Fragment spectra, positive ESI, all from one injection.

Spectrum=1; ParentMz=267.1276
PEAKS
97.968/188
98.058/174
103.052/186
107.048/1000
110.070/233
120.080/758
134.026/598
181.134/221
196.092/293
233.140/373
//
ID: Precursor loses H2S to 233.140. No formula scored well. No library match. RT 3.5 min.

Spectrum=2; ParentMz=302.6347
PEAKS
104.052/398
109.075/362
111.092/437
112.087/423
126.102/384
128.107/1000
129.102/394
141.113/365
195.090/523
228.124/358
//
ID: No formula scored well. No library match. RT 3.5 min.

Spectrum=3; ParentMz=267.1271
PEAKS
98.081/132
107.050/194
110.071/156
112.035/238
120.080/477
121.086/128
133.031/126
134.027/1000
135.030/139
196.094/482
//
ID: No formula scored well. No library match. RT 3.6 min.

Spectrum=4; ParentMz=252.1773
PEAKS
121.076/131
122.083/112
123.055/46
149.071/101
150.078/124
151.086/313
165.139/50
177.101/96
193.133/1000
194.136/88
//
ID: No formula scored well. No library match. RT 3.6 min.

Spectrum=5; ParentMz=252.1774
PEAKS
121.076/112 "C7H9N2+ loss of C5H13N3O"
122.083/112
123.055/63 "C6H7N2O+ loss of C6H15N3"
149.071/88 "C8H9N2O+ loss of C4H13N3"
150.078/111
151.086/289 "C8H11N2O+ loss of C4H11N3"
177.103/88
193.134/1000 "C11H17N2O+ loss of CH5N3"
194.136/91
252.181/61 "C12H22N5O+ precursor"
//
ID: Tentative composition C12H22N5O+. A better scan would help confirm this. (p = 0.52). RT 3.7 min.
Chance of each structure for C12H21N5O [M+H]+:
  CC(C)C1C(=O)C(CCCNC(=N)N)=NC=C1N 0.10
  CCC(C)c1ncc(CCCNC(=N)N)[nH]c1=O (in silico) 0.04
  Arglecin, CC(C)Cc1ncc(CCCNC(=N)N)[nH]c1=O 0.03
  none of these 0.83

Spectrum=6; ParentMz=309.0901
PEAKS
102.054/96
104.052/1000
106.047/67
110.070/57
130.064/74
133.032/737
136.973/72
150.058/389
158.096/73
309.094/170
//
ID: Small ions: 158.096 C11H12N+, 102.054 C4H8NO2+. No formula scored well. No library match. RT 3.7 min.

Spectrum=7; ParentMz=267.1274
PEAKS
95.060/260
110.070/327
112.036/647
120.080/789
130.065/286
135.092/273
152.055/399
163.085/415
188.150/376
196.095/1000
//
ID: No formula scored well. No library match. RT 3.7 min.

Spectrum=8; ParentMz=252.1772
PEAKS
121.075/117 "C7H9N2+ loss of C5H13N3O"
122.083/97
123.055/66 "C6H7N2O+ loss of C6H15N3"
123.091/61 "C7H11N2+ loss of C5H11N3O"
149.071/91 "C8H9N2O+ loss of C4H13N3"
150.078/170
151.086/336 "C8H11N2O+ loss of C4H11N3"
177.102/74
193.133/1000 "C11H17N2O+ loss of CH5N3"
194.136/140
//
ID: Tentative composition C12H22N5O+. A better scan would help confirm this. (p = 0.57). RT 3.7 min.
Chance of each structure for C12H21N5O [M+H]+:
  CC(C)C1C(=O)C(CCCNC(=N)N)=NC=C1N 0.12
  CCC(C)c1ncc(CCCNC(=N)N)[nH]c1=O (in silico) 0.05
  Arglecin, CC(C)Cc1ncc(CCCNC(=N)N)[nH]c1=O 0.04
  none of these 0.79

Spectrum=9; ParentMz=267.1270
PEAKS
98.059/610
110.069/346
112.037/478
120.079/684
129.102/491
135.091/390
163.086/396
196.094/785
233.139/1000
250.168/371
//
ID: Precursor loses H2S to 233.139. No formula scored well. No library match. RT 3.8 min.

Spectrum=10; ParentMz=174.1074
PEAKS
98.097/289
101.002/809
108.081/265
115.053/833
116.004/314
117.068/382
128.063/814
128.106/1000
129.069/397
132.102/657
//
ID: Small ions: 98.097 C6H12N+. No formula scored well. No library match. RT 3.8 min.

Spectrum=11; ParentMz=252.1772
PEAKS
128.106/182 "C7H14NO+ loss of C5H8N4"
135.091/100 "C8H11N2+ loss of C4H11N3O"
136.063/120
149.070/76 "C8H9N2O+ loss of C4H13N3"
163.087/207 "C9H11N2O+ loss of C3H11N3"
164.094/297
165.102/82 "C9H13N2O+ loss of C3H9N3"
177.102/71
193.133/1000 "C11H17N2O+ loss of CH5N3"
194.136/97
//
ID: Ion C12H22N5O+, likely [M+H]+ of C12H21N5O; structure open. A better scan would help confirm this. (p = 0.79). RT 3.9 min.
Chance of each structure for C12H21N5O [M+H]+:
  CC(C)C1C(=O)C(CCCNC(=N)N)=NC=C1N 0.15
  CCC(C)c1ncc(CCCNC(=N)N)[nH]c1=O (in silico) 0.06
  Arglecin, CC(C)Cc1ncc(CCCNC(=N)N)[nH]c1=O 0.05
  none of these 0.74

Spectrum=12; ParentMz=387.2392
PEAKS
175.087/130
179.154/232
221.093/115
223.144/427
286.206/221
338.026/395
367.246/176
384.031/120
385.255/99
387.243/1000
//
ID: No formula scored well. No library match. RT 3.9 min.

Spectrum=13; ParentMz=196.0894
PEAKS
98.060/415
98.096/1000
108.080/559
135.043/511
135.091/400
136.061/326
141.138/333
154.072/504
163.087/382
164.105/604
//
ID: No formula scored well. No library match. RT 3.9 min.

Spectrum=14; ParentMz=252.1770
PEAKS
128.106/157 "C7H14NO+ loss of C5H8N4"
132.102/67
135.091/82 "C8H11N2+ loss of C4H11N3O"
136.062/70
149.070/70 "C8H9N2O+ loss of C4H13N3"
163.087/151 "C9H11N2O+ loss of C3H11N3"
164.094/212
165.101/56 "C9H13N2O+ loss of C3H9N3"
193.133/1000 "C11H17N2O+ loss of CH5N3"
194.136/107
//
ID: Tentative composition C12H22N5O+. A better scan would help confirm this. (p = 0.73). RT 3.9 min.
Chance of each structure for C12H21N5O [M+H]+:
  CC(C)C1C(=O)C(CCCNC(=N)N)=NC=C1N 0.13
  CCC(C)c1ncc(CCCNC(=N)N)[nH]c1=O (in silico) 0.05
  Arglecin, CC(C)Cc1ncc(CCCNC(=N)N)[nH]c1=O 0.04
  none of these 0.78

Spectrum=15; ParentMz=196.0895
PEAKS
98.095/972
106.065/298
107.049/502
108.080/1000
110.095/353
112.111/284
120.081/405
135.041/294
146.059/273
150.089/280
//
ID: Tentative formulas, best first: C9H14N3S+ 0.28. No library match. RT 3.9 min.

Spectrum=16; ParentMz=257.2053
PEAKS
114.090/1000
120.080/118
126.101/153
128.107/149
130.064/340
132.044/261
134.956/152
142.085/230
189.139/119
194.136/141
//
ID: No formula scored well. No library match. RT 4.0 min.

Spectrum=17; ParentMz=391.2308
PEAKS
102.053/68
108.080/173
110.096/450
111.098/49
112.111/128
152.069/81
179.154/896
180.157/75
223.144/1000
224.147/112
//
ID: Small ions: 112.111 C7H14N+, 102.053 C4H8NO2+. No formula scored well. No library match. RT 4.0 min.

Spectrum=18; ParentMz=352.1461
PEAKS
147.092/1000 "C9H11N2+"
159.092/713 "C10H11N2+ loss of C6H11NO6"
173.071/521 "C10H9N2O+ loss of C6H13NO5"
173.107/803 "C11H13N2+ loss of C5H9NO6"
175.086/201 "C10H11N2O+ loss of C6H11NO5"
185.107/259 "C12H13N2+ loss of C4H9NO6"
201.065/401 "C11H9N2O2+ loss of C5H13NO4"
218.092/516 "C11H12N3O2+ loss of C5H10O4"
291.135/209 "C15H19N2O4+ loss of CH3NO2"
335.125/214 "C16H19N2O6+ loss of NH3"
//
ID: [M+H]+ of C16H21N3O6; best candidate, uncertain: Cc1cc2nc(C(N)=O)c(=O)n(CC(O)C(O)C(O)CO)c2cc1C. (p = 0.59). RT 4.1 min.
Chance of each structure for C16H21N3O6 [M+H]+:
  Cc1cc2nc(C(N)=O)c(=O)n(CC(O)C(O)C(O)CO)c2cc1C 0.59
  Cc1ccc2nc(C(N)=O)c(=O)n(CC(O)C(O)C(O)CO)c2c1C 0.08
  none of these 0.33

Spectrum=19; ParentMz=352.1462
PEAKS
147.091/929 "C9H11N2+"
159.091/687 "C10H11N2+ loss of C6H11NO6"
173.071/407 "C10H9N2O+ loss of C6H13NO5"
173.107/1000 "C11H13N2+ loss of C5H9NO6"
175.087/188 "C10H11N2O+ loss of C6H11NO5"
201.067/432 "C11H9N2O2+ loss of C5H13NO4"
218.092/355 "C11H12N3O2+ loss of C5H10O4"
263.139/188 "C14H19N2O3+ loss of C2H3NO3"
335.125/237 "C16H19N2O6+ loss of NH3"
352.150/283 "C16H22N3O6+ precursor"
//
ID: [M+H]+ of C16H21N3O6; best candidate, uncertain: Cc1cc2nc(C(N)=O)c(=O)n(CC(O)C(O)C(O)CO)c2cc1C. (p = 0.59). RT 4.1 min.
Chance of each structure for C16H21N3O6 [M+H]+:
  Cc1cc2nc(C(N)=O)c(=O)n(CC(O)C(O)C(O)CO)c2cc1C 0.59
  Cc1ccc2nc(C(N)=O)c(=O)n(CC(O)C(O)C(O)CO)c2c1C 0.08
  none of these 0.33

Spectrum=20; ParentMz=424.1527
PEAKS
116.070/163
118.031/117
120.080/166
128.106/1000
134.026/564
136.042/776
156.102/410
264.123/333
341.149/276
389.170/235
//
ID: Small ions: 116.070 C5H10NO2+. Tentative formulas, best first: C19H26N3O6S+ 0.09. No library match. RT 4.1 min.

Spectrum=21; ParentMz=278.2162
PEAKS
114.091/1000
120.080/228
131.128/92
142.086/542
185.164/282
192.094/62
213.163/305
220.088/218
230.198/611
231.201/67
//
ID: Small ions: 131.128 C5H15N4+. Tentative formulas, best first: C11H28N5O3+ 0.12. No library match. RT 4.2 min.

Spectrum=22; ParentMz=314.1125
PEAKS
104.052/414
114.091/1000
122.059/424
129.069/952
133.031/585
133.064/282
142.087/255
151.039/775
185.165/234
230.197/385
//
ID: Small ions: 142.087 C7H12NO2+. No formula scored well. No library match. RT 4.2 min.

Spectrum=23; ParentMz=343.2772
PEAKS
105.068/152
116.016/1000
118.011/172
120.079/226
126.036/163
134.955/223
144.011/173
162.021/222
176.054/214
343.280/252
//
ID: No formula scored well. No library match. RT 4.3 min.

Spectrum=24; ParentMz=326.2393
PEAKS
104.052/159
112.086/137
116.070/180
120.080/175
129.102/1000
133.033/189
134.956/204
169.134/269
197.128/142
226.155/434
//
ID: Small ions: 116.070 C5H10NO2+. No formula scored well. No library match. RT 4.3 min.

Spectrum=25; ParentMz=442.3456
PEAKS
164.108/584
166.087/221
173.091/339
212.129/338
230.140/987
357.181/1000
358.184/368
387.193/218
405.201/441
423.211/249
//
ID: No formula scored well. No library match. RT 4.3 min.

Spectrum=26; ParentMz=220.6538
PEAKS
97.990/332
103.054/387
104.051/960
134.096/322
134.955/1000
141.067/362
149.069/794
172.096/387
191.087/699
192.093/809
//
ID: No formula scored well. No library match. RT 4.5 min.

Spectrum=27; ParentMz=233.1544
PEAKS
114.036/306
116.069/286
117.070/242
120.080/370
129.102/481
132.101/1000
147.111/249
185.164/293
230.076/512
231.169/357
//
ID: No formula scored well. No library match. RT 4.5 min.

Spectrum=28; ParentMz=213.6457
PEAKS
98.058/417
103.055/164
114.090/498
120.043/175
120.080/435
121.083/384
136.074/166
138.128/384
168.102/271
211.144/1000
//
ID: No formula scored well. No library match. RT 4.6 min.

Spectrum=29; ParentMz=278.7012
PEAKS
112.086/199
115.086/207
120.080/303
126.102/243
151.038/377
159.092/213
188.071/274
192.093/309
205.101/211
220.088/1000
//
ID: No formula scored well. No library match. RT 4.6 min.

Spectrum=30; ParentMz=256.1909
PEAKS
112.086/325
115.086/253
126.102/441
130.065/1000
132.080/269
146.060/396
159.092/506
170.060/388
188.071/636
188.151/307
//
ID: No formula scored well. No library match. RT 4.7 min.

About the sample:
Source: Photorhabdus or Xenorhabdus
MS platform: impact
Preparation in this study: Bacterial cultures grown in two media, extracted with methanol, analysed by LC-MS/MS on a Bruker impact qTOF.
Method: Bruker impact qTOF LC-MS/MS
Extract: methanol
Material: bacterial culture extract
Data set: PhotoXeno Thai screen
